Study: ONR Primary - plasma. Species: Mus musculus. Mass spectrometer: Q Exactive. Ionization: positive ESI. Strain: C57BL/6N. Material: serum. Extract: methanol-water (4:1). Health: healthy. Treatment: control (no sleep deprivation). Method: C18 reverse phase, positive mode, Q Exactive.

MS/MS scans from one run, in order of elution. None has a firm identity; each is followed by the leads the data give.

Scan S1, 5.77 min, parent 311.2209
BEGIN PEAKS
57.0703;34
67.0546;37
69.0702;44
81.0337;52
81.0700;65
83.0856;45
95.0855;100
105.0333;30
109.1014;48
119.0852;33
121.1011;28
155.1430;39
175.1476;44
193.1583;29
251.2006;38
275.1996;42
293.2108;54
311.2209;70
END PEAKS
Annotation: Mass differences fit H2O to 293.2108, 2 H2O to 275.1996, C2H4O2 to 251.2006. By mass alone: 155.1430 C10H19O+, 121.1011 C9H13+, 119.0852 C9H11+, 109.1014 C8H13+, 95.0855 C7H11+, 83.0856 C6H11+, 81.0700 C6H9+, 81.0337 C5H5O+, 69.0702 C5H9+, 67.0546 C5H7+, 57.0703 C4H9+.

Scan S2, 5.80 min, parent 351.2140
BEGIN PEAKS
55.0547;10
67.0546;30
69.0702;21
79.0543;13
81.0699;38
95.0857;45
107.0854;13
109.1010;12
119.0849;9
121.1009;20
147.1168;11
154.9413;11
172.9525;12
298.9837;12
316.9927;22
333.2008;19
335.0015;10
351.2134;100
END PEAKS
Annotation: Ion formula probably C18H32NaO5+. A better scan would help confirm this.
Annotated peaks: m/z 55.0547 C4H7+; m/z 67.0546 C5H7+; m/z 69.0702 C5H9+; m/z 79.0543 C6H7+; m/z 81.0699 C6H9+; m/z 95.0857 C7H11+; m/z 107.0854 C8H11+; m/z 109.1010 C8H13+; m/z 119.0849 C9H11+; m/z 121.1009 C9H13+; m/z 147.1168 C11H15+; m/z 351.2134 C18H32NaO5+ precursor

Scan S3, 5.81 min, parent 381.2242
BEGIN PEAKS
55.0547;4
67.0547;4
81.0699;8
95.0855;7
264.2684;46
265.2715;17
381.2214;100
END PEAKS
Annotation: By mass alone: 95.0855 C7H11+, 81.0699 C6H9+, 67.0547 C5H7+, 55.0547 C4H7+.

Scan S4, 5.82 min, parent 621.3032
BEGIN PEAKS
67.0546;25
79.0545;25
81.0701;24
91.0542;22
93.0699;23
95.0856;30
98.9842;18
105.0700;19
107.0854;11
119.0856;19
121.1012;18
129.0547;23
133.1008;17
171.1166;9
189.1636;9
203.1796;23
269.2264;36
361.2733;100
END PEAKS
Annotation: A weak lead: LPI 20:4, C29H49O12P, [M+H]+.
Annotated peaks: m/z 67.0546 C5H7+; m/z 79.0545 C6H7+; m/z 81.0701 C6H9+; m/z 91.0542 C7H7+; m/z 93.0699 C7H9+; m/z 95.0856 C7H11+; m/z 98.9842 H4O4P+; m/z 105.0700 C8H9+; m/z 107.0854 C8H11+; m/z 119.0856 C9H11+; m/z 121.1012 C9H13+; m/z 129.0547 C6H9O3+; m/z 133.1008 C10H13+; m/z 171.1166 C13H15+; m/z 189.1636 C14H21+; m/z 203.1796 C15H23+; m/z 269.2264 C20H29+; m/z 361.2733 C23H37O3+

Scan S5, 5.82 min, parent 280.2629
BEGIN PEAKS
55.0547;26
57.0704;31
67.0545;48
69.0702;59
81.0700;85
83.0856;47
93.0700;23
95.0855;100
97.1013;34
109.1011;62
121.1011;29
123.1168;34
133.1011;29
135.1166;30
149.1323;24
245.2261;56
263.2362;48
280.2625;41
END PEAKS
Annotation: Ion formula C18H34NO+; adduct and structure open.
Annotated peaks: m/z 55.0547 C4H7+; m/z 57.0704 C4H9+; m/z 67.0545 C5H7+; m/z 69.0702 C5H9+; m/z 81.0700 C6H9+ (C12H25NO lost); m/z 83.0856 C6H11+ (C12H23NO lost); m/z 93.0700 C7H9+ (C11H25NO lost); m/z 95.0855 C7H11+ (C11H23NO lost); m/z 97.1013 C7H13+ (C11H21NO lost); m/z 109.1011 C8H13+ (C10H21NO lost); m/z 121.1011 C9H13+ (C9H21NO lost); m/z 123.1168 C9H15+ (C9H19NO lost); m/z 133.1011 C10H13+ (C8H21NO lost); m/z 135.1166 C10H15+ (C8H19NO lost); m/z 149.1323 C11H17+ (C7H17NO lost); m/z 245.2261 C18H29+ (H2O + NH3 lost); m/z 263.2362 C18H31O+ (NH3 lost); m/z 280.2625 C18H34NO+ precursor

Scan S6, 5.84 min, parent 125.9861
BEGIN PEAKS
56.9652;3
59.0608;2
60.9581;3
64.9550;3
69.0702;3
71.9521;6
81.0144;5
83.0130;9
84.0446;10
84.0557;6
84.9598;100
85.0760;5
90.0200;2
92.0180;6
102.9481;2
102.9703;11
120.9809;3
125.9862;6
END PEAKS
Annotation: Reads as calcium adduct ion (CaC3H4NO2+).

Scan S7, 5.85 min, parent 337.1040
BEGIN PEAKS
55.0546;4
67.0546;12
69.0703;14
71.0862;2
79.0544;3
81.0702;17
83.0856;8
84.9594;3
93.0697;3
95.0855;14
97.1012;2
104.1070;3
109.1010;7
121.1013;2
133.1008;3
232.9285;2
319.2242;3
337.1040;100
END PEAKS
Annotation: C18H18NaO5+; most likely C18H18O5 as [M+Na]+. No structure assigned.
Annotated peaks: m/z 55.0546 C4H7+; m/z 67.0546 C5H7+; m/z 69.0703 C5H9+; m/z 71.0862 C5H11+; m/z 79.0544 C6H7+; m/z 81.0702 C6H9+; m/z 83.0856 C6H11+; m/z 93.0697 C7H9+; m/z 95.0855 C7H11+; m/z 97.1012 C7H13+; m/z 109.1010 C8H13+; m/z 121.1013 C9H13+; m/z 133.1008 C10H13+; m/z 337.1040 C18H18NaO5+ precursor

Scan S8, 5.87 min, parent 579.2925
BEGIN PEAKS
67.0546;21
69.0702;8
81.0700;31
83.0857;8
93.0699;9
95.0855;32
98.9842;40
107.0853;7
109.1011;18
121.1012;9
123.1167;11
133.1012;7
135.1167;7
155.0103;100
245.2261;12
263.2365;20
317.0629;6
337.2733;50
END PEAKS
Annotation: Ion formula probably C27H48O11P+. Class: Glycerophospholipids.
Annotated peaks: m/z 67.0546 C5H7+; m/z 69.0702 C5H9+; m/z 81.0700 C6H9+; m/z 83.0857 C6H11+; m/z 93.0699 C7H9+; m/z 95.0855 C7H11+; m/z 98.9842 H4O4P+; m/z 107.0853 C8H11+; m/z 109.1011 C8H13+; m/z 121.1012 C9H13+; m/z 123.1167 C9H15+; m/z 133.1012 C10H13+; m/z 135.1167 C10H15+; m/z 155.0103 C3H8O5P+; m/z 245.2261 C18H29+; m/z 263.2365 C18H31O+; m/z 317.0629 C9H18O10P+; m/z 337.2733 C21H37O3+
